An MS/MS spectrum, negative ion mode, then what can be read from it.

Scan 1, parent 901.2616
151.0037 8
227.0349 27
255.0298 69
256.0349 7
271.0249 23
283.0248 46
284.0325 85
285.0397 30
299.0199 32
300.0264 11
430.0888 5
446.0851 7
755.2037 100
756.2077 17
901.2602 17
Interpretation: Mass differences fit C6H10O4 to 755.2037. Fragment formulas: 755.2037 C33H39O20-, 227.0349 C13H7O4-. [M-H]- of C39H50O24; a weak lead is CC1OC(OCC2OC(OC3C(Oc4c(-c5ccc(O)cc5)oc5cc(OC6OC(C)C(O)C(O)C6O)cc(O)c5c4=O)OC(CO)C(O)C3O)C(O)C(O)C2O)C(O)C(O)C1O or something close to it. Likely class: Flavonoids. Energy setting: 27.5.
Structure candidates for C39H50O24 [M-H]-, most likely first: CC1OC(OCC2OC(Oc3c(-c4ccc(O)cc4)oc4cc(OC5OC(CO)C(O)C(O)C5O)cc(O)c4c3=O)C(OC3OC(C)C(O)C(O)C3O)C(O)C2O)C(O)C(O)C1O, p=7% | CC1OC(Oc2c(-c3ccc(O)cc3)oc3cc(OC4OC(C)C(O)C(O)C4OC4OC(CO)C(O)C(O)C4OC4OC(CO)C(O)C(O)C4O)cc(O)c3c2=O)C(O)C(O)C1O, p=5% | CC1OC(OCC2OC(Oc3c(-c4ccc(O)cc4)oc4cc(OC5OC(C)C(O)C(O)C5O)cc(O)c4c3=O)C(OC3OC(CO)C(O)C(O)C3O)C(O)C2O)C(O)C(O)C1O, p=5% | CC1OC(OCC2OC(OC3C(Oc4c(-c5ccc(O)cc5)oc5cc(OC6OC(C)C(O)C(O)C6O)cc(O)c5c4=O)OC(CO)C(O)C3O)C(O)C(O)C2O)C(O)C(O)C1O, p=4% | other, p=79%

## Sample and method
Organism listed for the study: Euonymus alatus
Acquired on: Q Exactive
Study: Reference metabolome of Euonymus alatus, several tissues, redundant spectra removed
